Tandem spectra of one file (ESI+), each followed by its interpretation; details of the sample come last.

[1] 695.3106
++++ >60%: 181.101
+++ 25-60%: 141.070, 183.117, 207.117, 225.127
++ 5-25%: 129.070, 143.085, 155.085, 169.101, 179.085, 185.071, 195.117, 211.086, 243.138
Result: Ranked ion formulas (unconfirmed): C44H43N2O6+ (score 0.61, explains 91%). If right, neutral C44H42N2O6, [M+H]+. Assuming C44H43N2O6+: main product ions: 243.138 C16H19O2+, 225.127 C16H17O+, 211.086 C13H11N2O+, 207.117 C16H15+, 195.117 C15H15+, 185.071 C11H9N2O+, 183.117 C14H15+, 181.101 C14H13+, 179.085 C14H11+, 169.101 C13H13+, 155.085 C12H11+, 143.085 C11H11+, 141.070 C11H9+, 129.070 C10H9+. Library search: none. RT 344 s.

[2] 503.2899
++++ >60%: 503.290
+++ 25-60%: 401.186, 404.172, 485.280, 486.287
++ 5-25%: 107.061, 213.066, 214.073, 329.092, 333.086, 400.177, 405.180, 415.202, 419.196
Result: Best ion formula, uncertain: C31H39N2O4+. RT 344 s.
Peak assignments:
503.290 C31H39N2O4+ precursor
486.287 C31H38N2O3+•
485.280 C31H37N2O3+ (H2O lost)
419.196 C25H27N2O4+ (C6H12 lost)
415.202 C26H27N2O3+ (C5H12O lost)
405.180 C24H25N2O4+ (C7H14 lost)
404.172 C24H24N2O4+•
401.186 C25H25N2O3+
400.177 C25H24N2O3+•
214.073 C12H10N2O2+•
213.066 C12H9N2O2+
107.061 C6H7N2+

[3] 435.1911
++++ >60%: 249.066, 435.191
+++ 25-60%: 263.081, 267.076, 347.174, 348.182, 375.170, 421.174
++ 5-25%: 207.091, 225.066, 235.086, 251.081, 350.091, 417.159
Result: Best ion formula, uncertain: C25H27N2O5+. RT 345 s.
Peak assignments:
435.191 C25H27N2O5+ precursor
375.170 C23H23N2O3+ (C2H4O2 lost)
350.091 C19H14N2O5+•
267.076 C15H11N2O3+
263.081 C16H11N2O2+
251.081 C15H11N2O2+
249.066 C15H9N2O2+
235.086 C15H11N2O+
225.066 C13H9N2O2+
207.091 C14H11N2+

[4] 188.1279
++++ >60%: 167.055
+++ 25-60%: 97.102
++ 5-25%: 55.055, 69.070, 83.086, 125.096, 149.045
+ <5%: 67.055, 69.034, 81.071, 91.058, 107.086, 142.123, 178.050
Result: Ion formula C9H18NO3+; adduct and structure open. Some main peaks are unassigned, so the spectrum may be mixed. RT 345 s.

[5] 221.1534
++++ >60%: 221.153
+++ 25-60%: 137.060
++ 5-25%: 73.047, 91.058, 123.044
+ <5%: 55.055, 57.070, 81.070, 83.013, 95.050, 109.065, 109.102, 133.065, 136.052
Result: C14H21O2+; most likely C14H20O2 as [M+H]+. No structure assigned. RT 346 s.
Peak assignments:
221.153 C14H21O2+ precursor
137.060 C8H9O2+ (C6H12 lost)
133.065 C9H9O+ (C5H12O lost)
123.044 C7H7O2+ (C7H14 lost)
109.065 C7H9O+
83.013 C4H3O2+
81.070 C6H9+
57.070 C4H9+
55.055 C4H7+

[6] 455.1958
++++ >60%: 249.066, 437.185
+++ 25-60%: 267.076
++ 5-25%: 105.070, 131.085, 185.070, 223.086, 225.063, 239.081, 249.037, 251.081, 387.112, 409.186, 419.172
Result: Best ion formula, uncertain: C28H27N2O4+. RT 346 s.
Peak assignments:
267.076 C15H11N2O3+
251.081 C15H11N2O2+
249.066 C15H9N2O2+
239.081 C14H11N2O2+
223.086 C14H11N2O+
131.085 C10H11+
105.070 C8H9+

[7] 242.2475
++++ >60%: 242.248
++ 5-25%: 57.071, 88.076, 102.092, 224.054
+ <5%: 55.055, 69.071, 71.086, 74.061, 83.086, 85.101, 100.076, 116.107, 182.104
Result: [M+H]+ of C15H31NO; a weak lead is Pentadecanamide, CCCCCCCCCCCCCCC(N)=O or something close to it. RT 347 s.
Possible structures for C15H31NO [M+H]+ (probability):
Pentadecanamide, CCCCCCCCCCCCCCC(N)=O (0.29)
none of these (0.71)
Peak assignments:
242.248 C15H32NO+ precursor
116.107 C6H14NO+
102.092 C5H12NO+
100.076 C5H10NO+
88.076 C4H10NO+
85.101 C6H13+
83.086 C6H11+
74.061 C3H8NO+
71.086 C5H11+
69.071 C5H9+
57.071 C4H9+
55.055 C4H7+

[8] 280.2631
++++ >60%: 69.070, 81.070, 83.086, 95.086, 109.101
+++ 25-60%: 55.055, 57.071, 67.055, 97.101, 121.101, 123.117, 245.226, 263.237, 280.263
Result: A weak lead: FA 18:2 amide, C18H33NO, [M+H]+. RT 347 s.
Peak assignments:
280.263 C18H34NO+ precursor
263.237 C18H31O+ (NH3 lost)
245.226 C18H29+ (H2O + NH3 lost)
123.117 C9H15+
121.101 C9H13+
109.101 C8H13+
97.101 C7H13+
95.086 C7H11+
83.086 C6H11+
81.070 C6H9+
69.070 C5H9+
67.055 C5H7+
57.071 C4H9+
55.055 C4H7+

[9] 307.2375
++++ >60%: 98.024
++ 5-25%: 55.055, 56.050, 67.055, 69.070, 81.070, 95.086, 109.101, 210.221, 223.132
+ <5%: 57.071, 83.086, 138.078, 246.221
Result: Ranked ion formulas (unconfirmed): C18H31N2O2+ (score 0.88, explains 61%). If right, neutral C18H30N2O2, [M+H]+. Assuming C18H31N2O2+: fragment formulas: 246.221 C17H28N+, 210.221 C14H28N+, 109.101 C8H13+, 98.024 C4H4NO2+, 95.086 C7H11+, 83.086 C6H11+, 81.070 C6H9+, 69.070 C5H9+, 67.055 C5H7+, 56.050 C3H6N+, 55.055 C4H7+. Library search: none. RT 348 s.

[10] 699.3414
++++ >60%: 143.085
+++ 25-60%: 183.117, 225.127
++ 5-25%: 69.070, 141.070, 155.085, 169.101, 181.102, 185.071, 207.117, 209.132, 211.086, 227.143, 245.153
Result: Low-mass fragments fit 169.101 C13H13+, 155.085 C12H11+, 143.085 C11H11+, 141.070 C11H9+. Ranked ion formulas (unconfirmed): C36H51N4O8S+ (score 0.14, explains 95%); C44H47N2O6+ (score 0.13, explains 91%). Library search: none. RT 348 s.

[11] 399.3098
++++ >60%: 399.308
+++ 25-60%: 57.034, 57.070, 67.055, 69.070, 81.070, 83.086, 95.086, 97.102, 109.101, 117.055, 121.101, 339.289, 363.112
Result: Precursor loses C2H4O2 to 339.289. Low-mass fragments fit 121.101 C9H13+, 117.055 C5H9O3+, 109.101 C8H13+, 97.102 C7H13+, 95.086 C7H11+, 83.086 C6H11+, 81.070 C6H9+. No formula scored well. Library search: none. RT 348 s.

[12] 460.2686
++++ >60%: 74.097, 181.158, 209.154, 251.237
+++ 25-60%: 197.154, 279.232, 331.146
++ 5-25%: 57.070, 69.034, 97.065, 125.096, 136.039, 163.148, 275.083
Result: Low-mass fragments fit 125.096 C8H13O+, 97.065 C6H9O+, 69.034 C4H5O+. No formula scored well. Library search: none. RT 349 s.

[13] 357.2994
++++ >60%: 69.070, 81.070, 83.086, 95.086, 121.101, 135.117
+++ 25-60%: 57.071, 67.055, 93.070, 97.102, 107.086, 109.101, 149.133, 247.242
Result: A weak lead: MG 18:1, C21H40O4, [M+H]+. RT 349 s.
Peak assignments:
247.242 C18H31+
149.133 C11H17+
135.117 C10H15+
121.101 C9H13+
109.101 C8H13+
107.086 C8H11+
97.102 C7H13+
95.086 C7H11+
93.070 C7H9+
83.086 C6H11+
81.070 C6H9+
69.070 C5H9+
67.055 C5H7+
57.071 C4H9+

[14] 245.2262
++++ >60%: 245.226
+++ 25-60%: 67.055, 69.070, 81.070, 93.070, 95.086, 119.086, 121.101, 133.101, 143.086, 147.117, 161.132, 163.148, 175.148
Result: Low-mass fragments fit 163.148 C12H19+, 161.132 C12H17+, 147.117 C11H15+, 133.101 C10H13+, 121.101 C9H13+, 119.086 C9H11+, 95.086 C7H11+, 93.070 C7H9+, 81.070 C6H9+. No formula scored well. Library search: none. RT 350 s.

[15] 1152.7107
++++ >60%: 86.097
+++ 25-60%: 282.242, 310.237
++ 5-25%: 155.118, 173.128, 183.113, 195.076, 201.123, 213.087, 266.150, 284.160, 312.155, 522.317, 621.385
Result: Low-mass fragments fit 173.128 C8H17N2O2+, 155.118 C8H15N2O+, 86.097 C5H12N+. No formula scored well. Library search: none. RT 351 s.

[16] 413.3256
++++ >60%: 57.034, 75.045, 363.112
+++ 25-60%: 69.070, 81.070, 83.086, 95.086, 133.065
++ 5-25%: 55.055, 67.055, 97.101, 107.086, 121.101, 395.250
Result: Ion formula C24H45O5+; adduct and structure open. RT 352 s.
Peak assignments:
133.065 C9H9O+
121.101 C9H13+
107.086 C8H11+
97.101 C7H13+
95.086 C7H11+
83.086 C6H11+
81.070 C6H9+
75.045 C3H7O2+
69.070 C5H9+
67.055 C5H7+
57.034 C3H5O+
55.055 C4H7+

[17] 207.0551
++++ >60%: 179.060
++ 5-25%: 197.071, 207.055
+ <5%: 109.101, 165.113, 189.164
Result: [M+H-H2O]+ of C13H8N2O2, probably phenazine-1-carboxylic acid, O=C(O)c1cccc2nc3ccccc3nc12. A better scan would help confirm this. RT 352 s.
Possible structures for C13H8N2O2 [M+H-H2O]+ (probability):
phenazine-1-carboxylic acid, O=C(O)c1cccc2nc3ccccc3nc12 (0.79)
none of these (0.21)
Peak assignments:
207.055 C13H7N2O+ precursor
179.060 C12H7N2+ (CO lost)

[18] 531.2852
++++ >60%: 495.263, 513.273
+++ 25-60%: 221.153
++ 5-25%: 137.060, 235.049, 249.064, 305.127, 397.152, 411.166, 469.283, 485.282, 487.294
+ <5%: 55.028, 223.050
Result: Best ion formula, uncertain: C32H39N2O5+. RT 353 s.
Peak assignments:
495.263 C32H35N2O3+ (2 H2O lost)
223.050 C13H7N2O2+
221.153 C14H21O2+
137.060 C8H9O2+
55.028 C2H3N2+

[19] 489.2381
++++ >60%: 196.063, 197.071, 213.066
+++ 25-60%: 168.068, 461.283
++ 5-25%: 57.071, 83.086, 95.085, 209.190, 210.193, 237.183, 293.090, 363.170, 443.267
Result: Low-mass fragments fit 95.085 C7H11+, 83.086 C6H11+. No formula scored well. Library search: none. RT 355 s.

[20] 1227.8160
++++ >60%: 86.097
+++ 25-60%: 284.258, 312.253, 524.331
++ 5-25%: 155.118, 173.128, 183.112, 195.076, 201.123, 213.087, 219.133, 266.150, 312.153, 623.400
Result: Low-mass fragments fit 173.128 C8H17N2O2+, 155.118 C8H15N2O+, 86.097 C5H12N+. No formula scored well. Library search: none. RT 356 s.

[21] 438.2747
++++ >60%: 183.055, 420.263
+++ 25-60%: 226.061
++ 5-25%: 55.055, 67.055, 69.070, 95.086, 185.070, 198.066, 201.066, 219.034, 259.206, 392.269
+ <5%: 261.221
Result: Best ion formula, uncertain: C26H36N3O3+. RT 356 s.
Peak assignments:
261.221 C18H29O+
259.206 C18H27O+
226.061 C12H8N3O2+
201.066 C11H9N2O2+
198.066 C11H8N3O+
185.070 C11H9N2O+
183.055 C11H7N2O+
95.086 C7H11+
69.070 C5H9+
67.055 C5H7+
55.055 C4H7+

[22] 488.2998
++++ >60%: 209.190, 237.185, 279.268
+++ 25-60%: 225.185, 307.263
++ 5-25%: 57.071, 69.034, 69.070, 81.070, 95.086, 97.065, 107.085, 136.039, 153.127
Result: Best ion formula, uncertain: C28H42NO6+. RT 356 s.
Peak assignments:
307.263 C20H35O2+
279.268 C19H35O+
237.185 C15H25O2+
225.185 C14H25O2+
209.190 C14H25O+
153.127 C10H17O+
136.039 C7H6NO2+
107.085 C8H11+
97.065 C6H9O+
95.086 C7H11+
81.070 C6H9+
69.070 C5H9+
69.034 C4H5O+
57.071 C4H9+

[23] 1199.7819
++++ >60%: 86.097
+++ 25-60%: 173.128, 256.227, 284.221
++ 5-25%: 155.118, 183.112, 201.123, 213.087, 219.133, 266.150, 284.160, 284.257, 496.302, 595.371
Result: Low-mass fragments fit 173.128 C8H17N2O2+, 86.097 C5H12N+. No formula scored well. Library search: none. RT 356 s.

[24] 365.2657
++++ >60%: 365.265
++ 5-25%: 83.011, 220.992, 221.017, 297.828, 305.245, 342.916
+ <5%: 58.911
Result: Ion formula C20H38NaO4+; adduct and structure open. A better scan would help confirm this. RT 358 s.

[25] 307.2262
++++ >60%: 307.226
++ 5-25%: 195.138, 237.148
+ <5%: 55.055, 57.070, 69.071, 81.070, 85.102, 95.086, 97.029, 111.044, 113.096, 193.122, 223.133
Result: C19H31O3+; most likely C19H30O3 as [M+H]+. No structure assigned. RT 358 s.
Peak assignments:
307.226 C19H31O3+ precursor
237.148 C14H21O3+ (C5H10 lost)
223.133 C13H19O3+ (C6H12 lost)
195.138 C12H19O2+
193.122 C12H17O2+
113.096 C7H13O+
111.044 C6H7O2+
97.029 C5H5O2+
95.086 C7H11+
85.102 C6H13+
81.070 C6H9+
69.071 C5H9+
57.070 C4H9+
55.055 C4H7+

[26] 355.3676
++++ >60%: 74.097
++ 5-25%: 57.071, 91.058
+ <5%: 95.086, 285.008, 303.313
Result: Best ion formula, uncertain: C22H47N2O+. This ion alone may not settle the call. RT 358 s.
Peak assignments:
74.097 C4H12N+
57.071 C4H9+

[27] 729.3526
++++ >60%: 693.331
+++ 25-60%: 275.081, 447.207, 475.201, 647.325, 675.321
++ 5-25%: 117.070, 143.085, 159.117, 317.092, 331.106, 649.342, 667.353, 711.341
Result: Precursor loses 3 H2O to 675.321. Low-mass fragments fit 159.117 C12H15+, 143.085 C11H11+, 117.070 C9H9+. Ranked ion formulas (unconfirmed): C45H49N2O7+ (score 0.39, explains 92%). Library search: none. RT 359 s.

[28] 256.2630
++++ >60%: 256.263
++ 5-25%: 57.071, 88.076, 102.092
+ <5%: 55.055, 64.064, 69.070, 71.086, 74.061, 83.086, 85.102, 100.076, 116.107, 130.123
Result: Likely Palmitamide, CCCCCCCCCCCCCCCC(N)=O or a close isomer (C16H33NO, [M+H]+). Class: Fatty Acyls. RT 360 s.
Possible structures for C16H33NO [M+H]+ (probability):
Palmitamide, CCCCCCCCCCCCCCCC(N)=O (0.36)
none of these (0.64)
Peak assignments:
256.263 C16H34NO+ precursor
130.123 C7H16NO+
116.107 C6H14NO+
102.092 C5H12NO+
100.076 C5H10NO+
88.076 C4H10NO+
85.102 C6H13+
83.086 C6H11+
74.061 C3H8NO+
71.086 C5H11+
69.070 C5H9+
57.071 C4H9+
55.055 C4H7+

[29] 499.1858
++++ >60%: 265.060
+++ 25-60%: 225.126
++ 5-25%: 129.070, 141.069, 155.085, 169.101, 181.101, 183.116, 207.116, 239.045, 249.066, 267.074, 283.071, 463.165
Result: Best ion formula, uncertain: C29H27N2O6+. RT 361 s.
Peak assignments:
463.165 C29H23N2O4+ (2 H2O lost)
283.071 C15H11N2O4+
265.060 C15H9N2O3+
249.066 C15H9N2O2+
239.045 C13H7N2O3+
207.116 C16H15+
183.116 C14H15+
181.101 C14H13+
169.101 C13H13+
155.085 C12H11+
141.069 C11H9+
129.070 C10H9+

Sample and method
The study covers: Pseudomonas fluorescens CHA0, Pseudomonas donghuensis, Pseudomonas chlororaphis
Acquired on: Q Exactive HF
Preparation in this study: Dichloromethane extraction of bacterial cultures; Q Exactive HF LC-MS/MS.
This injection: extract: dichloromethane
Study: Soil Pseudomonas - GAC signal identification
Keywords: pseudomonas, two component system, biocontrol, antifungal
